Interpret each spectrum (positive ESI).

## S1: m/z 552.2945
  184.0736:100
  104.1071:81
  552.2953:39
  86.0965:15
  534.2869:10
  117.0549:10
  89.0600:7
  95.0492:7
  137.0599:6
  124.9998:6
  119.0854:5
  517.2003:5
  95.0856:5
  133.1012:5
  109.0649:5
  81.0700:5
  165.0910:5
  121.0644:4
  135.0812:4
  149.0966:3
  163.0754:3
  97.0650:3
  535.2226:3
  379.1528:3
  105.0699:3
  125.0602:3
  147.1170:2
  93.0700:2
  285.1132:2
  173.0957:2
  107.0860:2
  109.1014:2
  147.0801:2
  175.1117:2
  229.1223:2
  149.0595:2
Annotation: Ranked ion formulas (unconfirmed): C25H47NO10P+ (score 0.54, explains 91%); C32H42NO7+ (score 0.40, explains 89%). If right, neutral C25H46NO10P, [M+H]+. Assuming C25H47NO10P+: peaks explained: 184.0736 C5H15NO4P+, 165.0910 C10H13O2+, 137.0599 C8H9O2+, 135.0812 C9H11O+, 133.1012 C10H13+, 124.9998 C2H6O4P+, 121.0644 C8H9O+, 119.0854 C9H11+, 117.0549 C5H9O3+, 109.0649 C7H9O+, 104.1071 C5H14NO+, 95.0856 C7H11+, 95.0492 C6H7O+, 89.0600 C4H9O2+, 86.0965 C5H12N+, 81.0700 C6H9+. Eluted at 6.8 min.

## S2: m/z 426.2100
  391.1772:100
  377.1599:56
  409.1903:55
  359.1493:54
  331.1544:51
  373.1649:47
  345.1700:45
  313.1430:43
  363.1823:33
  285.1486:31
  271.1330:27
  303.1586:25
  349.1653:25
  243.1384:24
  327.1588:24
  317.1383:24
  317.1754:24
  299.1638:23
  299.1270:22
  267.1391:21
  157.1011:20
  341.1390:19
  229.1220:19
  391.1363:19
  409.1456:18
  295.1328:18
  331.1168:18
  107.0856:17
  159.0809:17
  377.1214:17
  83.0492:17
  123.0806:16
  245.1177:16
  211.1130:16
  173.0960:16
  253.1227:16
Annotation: Best ion formula, uncertain: C19H33NNaO8+. This ion alone may not settle the call. Eluted at 6.8 min.

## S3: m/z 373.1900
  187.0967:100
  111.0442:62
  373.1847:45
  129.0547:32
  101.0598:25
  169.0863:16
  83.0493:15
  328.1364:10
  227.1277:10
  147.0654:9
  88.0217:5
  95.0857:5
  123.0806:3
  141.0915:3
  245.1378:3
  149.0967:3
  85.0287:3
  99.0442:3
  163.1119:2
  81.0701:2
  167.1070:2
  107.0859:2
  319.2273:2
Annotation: The ion at 187.0967 would be the monomer if this is a proton-bound dimer. Fragments with one fitting formula: 169.0863 C9H13O3+, 147.0654 C6H11O4+, 129.0547 C6H9O3+, 111.0442 C6H7O2+, 101.0598 C5H9O2+, 83.0493 C5H7O+. Eluted at 6.8 min.

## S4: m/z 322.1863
  157.0499:100 [C7H9O4+]
  173.0812:84 [C8H13O4+]
  115.0391:51 [C5H7O3+]
  203.0915:32 [C9H15O5+]
  281.1002:17
  290.1395:14
  304.1593:14
  115.0757:12 [C6H11O2+]
  305.1383:12
  114.1278:12
  305.1749:10
  101.0599:10 [C5H9O2+]
  161.0811:9 [C7H13O4+]
  109.1016:9 [C8H13+]
  81.0704:8 [C6H9+]
  287.1646:8
  110.0969:8
  276.1644:8
  304.2280:8
  107.0857:7 [C8H11+]
  290.1026:7
  126.0222:7
  133.0496:6 [C5H9O4+]
  93.0700:6 [C7H9+]
  111.0442:6 [C6H7O2+]
  95.0857:6 [C7H11+]
  133.1015:6 [C10H13+]
  149.0600:6 [C9H9O2+]
  157.1017:6 [C12H13+]
  262.1467:6
  113.0598:6 [C6H9O2+]
  97.0651:6 [C6H9O+]
  127.1120:6 [C8H15O+]
  99.0441:5 [C5H7O2+]
  145.1016:5 [C11H13+]
  287.1282:5
Annotation: Likely formula C14H24O7 ([M+NH4]+, ion C14H28NO7+). A better scan would help confirm this. Estimated probability 0.82. Eluted at 6.8 min.

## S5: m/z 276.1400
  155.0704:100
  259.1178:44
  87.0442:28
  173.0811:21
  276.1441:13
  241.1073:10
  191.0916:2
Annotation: Unknown. Eluted at 6.8 min.

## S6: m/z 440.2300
  440.2301:100 [precursor]
  405.1978:98
  120.0811:91
  405.1443:85
  387.1820:77 [C22H27O6+]
  196.0951:72
  86.0966:72
  359.1861:70 [C21H27O5+]
  391.1822:63
  423.2121:62
  233.1657:61
  373.1682:59
  377.1575:59
  327.1595:58 [C20H23O4+]
  345.1678:56
  345.1374:55
  391.1310:50
  341.1755:49 [C21H25O4+]
  299.1645:47 [C19H23O3+]
  423.1617:45
  331.1552:43 [C19H23O5+]
  363.1414:42
  313.1428:40 [C19H21O4+]
  267.1377:40
  309.1488:39 [C20H21O3+]
  285.1488:38
  281.1538:37 [C19H21O2+]
  355.1552:36 [C21H23O5+]
  377.2011:36
  317.1387:35
  271.1330:34
  157.1010:34 [C12H13+]
  359.1480:34 [C20H23O6+]
  327.1224:34 [C19H19O5+]
  107.0853:33 [C8H11+]
  299.1281:33
Annotation: Best ion formula, uncertain: C22H34NO8+. A better scan would help confirm this. Estimated probability 0.84. Eluted at 6.8 min.

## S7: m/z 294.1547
  157.0499:100 [C7H9O4+]
  203.0916:19 [C9H15O5+]
  262.1998:12
  234.2049:8
  133.0497:8 [C5H9O4+]
  129.0184:5 [C5H5O4+]
  105.0184:4 [C3H5O4+]
  277.1458:3
  262.1090:2
Annotation: Likely Triethyl citrate, CCOC(=O)CC(O)(CC(=O)OCC)C(=O)OCC (C12H20O7, [M+NH4]+). Class: Carboxylic acids and derivatives. Estimated probability 0.87. Eluted at 6.9 min.
Possible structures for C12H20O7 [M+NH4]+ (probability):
- Triethyl citrate, CCOC(=O)CC(O)(CC(=O)OCC)C(=O)OCC, p=0.87
- none of these, p=0.13

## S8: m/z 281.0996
  281.0996:100 [precursor]
  221.1167:10
  203.1068:10
  161.0964:9 [C11H13O+]
  207.1018:8 [C12H15O3+]
  249.1124:7
  175.1118:7
  263.1269:7
  119.0854:7 [C9H11+]
  157.1015:7
  189.0910:6 [C12H13O2+]
  147.0803:6 [C10H11O+]
  147.1172:6
  231.1021:6
  263.1645:6
  133.1014:6 [C10H13+]
  217.1230:6
  235.1330:5
  175.0758:5 [C11H11O2+]
  185.0968:4
  107.0856:4 [C8H11+]
  143.0857:4 [C11H11+]
  121.1013:4 [C9H13+]
  105.0700:4 [C8H9+]
  93.0698:4 [C7H9+]
  145.1011:4 [C11H13+]
  109.0649:4 [C7H9O+]
  95.0855:4 [C7H11+]
  131.0855:4 [C10H11+]
  189.1277:4
  123.0805:4 [C8H11O+]
  135.0809:4 [C9H11O+]
  151.0756:4 [C9H11O2+]
  81.0701:3 [C6H9+]
  159.1173:3
  245.1535:3
Annotation: Likely formula C12H18O6 ([M+Na]+, ion C12H18NaO6+). A better scan would help confirm this. Estimated probability 0.75. Eluted at 6.9 min.

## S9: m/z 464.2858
  165.0548:100 [C9H9O3+]
  121.0649:65 [C8H9O+]
  89.0599:63 [C4H9O2+]
  133.0861:43 [C6H13O3+]
  165.0915:34 [C10H13O2+]
  429.1951:21
  93.0702:21 [C7H9+]
  447.2065:18
  99.0442:17 [C5H7O2+]
  177.1123:12 [C8H17O4+]
  135.0809:11 [C9H11O+]
  411.1792:11
  209.1178:11 [C12H17O3+]
  107.0857:10 [C8H11+]
  432.2958:10
  95.0491:10 [C6H7O+]
  85.0286:9 [C4H5O2+]
  447.3478:9
  147.0806:9 [C10H11O+]
  91.0543:8 [C7H7+]
  105.0699:8 [C8H9+]
  209.0807:8 [C11H13O4+]
  415.1777:8
  87.0442:7 [C4H7O2+]
  109.0648:7 [C7H9O+]
  95.0858:7 [C7H11+]
  119.0856:7 [C9H11+]
  123.0808:7 [C8H11O+]
  401.1958:7
  83.0493:7 [C5H7O+]
  81.0702:7 [C6H9+]
  109.1013:7 [C8H13+]
  111.0442:7 [C6H7O2+]
  139.0753:7 [C8H11O2+]
  167.0709:7 [C9H11O3+]
  191.1071:7 [C12H15O2+]
Annotation: Likely formula C22H38O9 ([M+NH4]+, ion C22H42NO9+). Estimated probability 0.82. Eluted at 6.9 min.

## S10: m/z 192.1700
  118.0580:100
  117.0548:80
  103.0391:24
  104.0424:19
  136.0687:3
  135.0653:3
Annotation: Unassigned. Eluted at 6.9 min.

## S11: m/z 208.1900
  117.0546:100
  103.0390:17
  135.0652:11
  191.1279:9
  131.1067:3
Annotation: Best ion formula, uncertain: C10H26NO3+. A better scan would help confirm this. Much of the strong signal is not assigned to this ion. Eluted at 6.9 min.

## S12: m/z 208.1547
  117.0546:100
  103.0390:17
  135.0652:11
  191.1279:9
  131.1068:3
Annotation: Likely formula C9H18O4 ([M+NH4]+, ion C9H22NO4+). Much of the strong signal is not assigned to this ion. Eluted at 6.9 min.

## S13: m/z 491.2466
  491.2468:100 [precursor]
  121.0650:15 [C8H9O+]
  89.0598:6 [C4H9O2+]
  135.0806:6 [C9H11O+]
  165.0914:5 [C10H13O2+]
  93.0700:5 [C7H9+]
  173.0960:5 [C12H13O+]
  107.0857:4 [C8H11+]
  161.0961:3 [C11H13O+]
  447.3481:3
  105.0701:3 [C8H9+]
  119.0857:3 [C9H11+]
  91.0544:3 [C7H7+]
  95.0492:3 [C6H7O+]
  81.0701:3 [C6H9+]
  209.1168:3 [C12H17O3+]
  133.0860:3 [C6H13O3+]
  151.0758:3 [C9H11O2+]
  123.0806:3 [C8H11O+]
  121.1013:3 [C9H13+]
  147.0807:2 [C10H11O+]
  109.1013:2 [C8H13+]
  149.0963:2 [C10H13O+]
  145.1018:2 [C11H13+]
  87.0442:2 [C4H7O2+]
  97.0650:2 [C6H9O+]
  227.1076:2 [C15H15O2+]
  175.1123:2 [C12H15O+]
  157.1012:2 [C12H13+]
  95.0858:2 [C7H11+]
  133.1014:2 [C10H13+]
  349.1799:2
  197.0966:2 [C14H13O+]
  215.1070:1 [C14H15O2+]
  159.0809:1 [C11H11O+]
  79.0545:1 [C6H7+]
Annotation: Likely formula C21H40O11 ([M+Na]+, ion C21H40NaO11+). This ion alone may not settle the call. Estimated probability 0.76. Eluted at 6.9 min.

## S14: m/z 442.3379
  117.0912:100 [C6H13O2+]
  175.1332:40 [C9H19O3+]
  233.1751:13 [C12H25O4+]
  425.3111:13 [C21H45O8+]
  115.0755:9 [C6H11O2+]
  407.1655:6
  393.1539:6
  251.1857:5 [C12H27O5+]
  347.1498:5
  375.1415:4
  301.1438:4
  361.1654:4
  99.0806:3
  101.0963:3
  365.1615:3
  329.1387:3
  287.1281:3
  315.1227:3
  389.1538:3
  425.1799:3
  379.1750:3
  319.1548:3
  333.1337:2
  89.0599:2
  407.2102:2
  117.0547:2
  99.0441:2
  315.1594:2
  245.1175:2
  329.1748:2
  375.1852:2
  283.1332:2
  123.0807:2
  269.1186:2
  231.1024:2
  389.2040:2
Annotation: Likely PPG (7), CC(O)COC(C)COC(C)COC(C)COC(C)COC(C)COC(C)CO (C21H44O8, [M+NH4]+). Class: Organooxygen compounds. Estimated probability 0.73. Eluted at 7.0 min.
Possible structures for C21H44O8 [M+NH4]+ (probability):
- PPG (7), CC(O)COC(C)COC(C)COC(C)COC(C)COC(C)COC(C)CO, p=0.73
- CC(O)COCC(C)OCC(C)OCC(C)OCC(C)OCC(C)OCC(C)O, p=0.04
- none of these, p=0.23

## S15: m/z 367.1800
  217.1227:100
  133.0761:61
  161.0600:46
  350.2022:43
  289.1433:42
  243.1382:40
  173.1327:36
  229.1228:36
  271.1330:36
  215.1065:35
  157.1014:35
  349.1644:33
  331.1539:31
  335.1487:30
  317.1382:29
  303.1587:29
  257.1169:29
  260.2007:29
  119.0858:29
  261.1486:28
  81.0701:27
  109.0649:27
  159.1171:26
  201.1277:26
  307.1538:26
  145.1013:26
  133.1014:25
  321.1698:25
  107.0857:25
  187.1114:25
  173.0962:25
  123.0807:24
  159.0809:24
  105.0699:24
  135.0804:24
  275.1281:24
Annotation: Ranked ion formulas (unconfirmed): C17H27N4O3S+ (score 0.10, explains 77%). Fragments with one fitting formula: 173.1327 C13H17+, 159.1171 C12H15+, 157.1014 C12H13+, 145.1013 C11H13+, 135.0804 C9H11O+, 133.1014 C10H13+, 133.0761 C8H9N2+, 123.0807 C8H11O+, 119.0858 C9H11+, 109.0649 C7H9O+, 107.0857 C8H11+, 105.0699 C8H9+, 81.0701 C6H9+. Eluted at 7.0 min.

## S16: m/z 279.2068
  247.1807:100 [C15H23N2O+]
  219.1859:85 [C14H23N2+]
  279.2063:73 [precursor]
  149.0963:20 [C10H13O+]
  187.1118:17 [C13H15O+]
  219.1388:15 [C14H19O2+]
  177.0914:13 [C11H13O2+]
  145.1013:13 [C11H13+]
  261.1485:13
  201.1275:12 [C14H17O+]
  247.1367:12
  173.1327:12 [C13H17+]
  159.1169:12 [C12H15+]
  191.1064:12 [C12H15O2+]
  233.1171:12
  219.1017:11
  217.1585:11 [C15H21O+]
  173.0963:10
  201.0918:10
  233.1537:10 [C15H21O2+]
  133.1012:10 [C10H13+]
  159.0804:9
  119.0855:9 [C9H11+]
  247.0964:9
  205.0853:9
  105.0700:9 [C8H9+]
  175.1121:9 [C12H15O+]
  149.0236:8
  135.0807:8 [C9H11O+]
  157.1013:8
  131.0856:8 [C10H11+]
  205.1224:8 [C13H17O2+]
  147.1170:8 [C11H15+]
  109.0647:8 [C7H9O+]
  187.0755:7
  261.1105:7
Annotation: Best ion formula, uncertain: C16H27N2O2+. A better scan would help confirm this. Estimated probability 0.79. Eluted at 7.0 min.

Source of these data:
Source given for the study: environmental samples
Mass spectrometer: Q Exactive
Study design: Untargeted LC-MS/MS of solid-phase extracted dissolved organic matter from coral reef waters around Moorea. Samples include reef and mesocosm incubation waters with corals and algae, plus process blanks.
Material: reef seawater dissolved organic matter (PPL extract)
Extract: solid-phase extraction (PPL)
Setting: coral reef, Moorea
Dataset: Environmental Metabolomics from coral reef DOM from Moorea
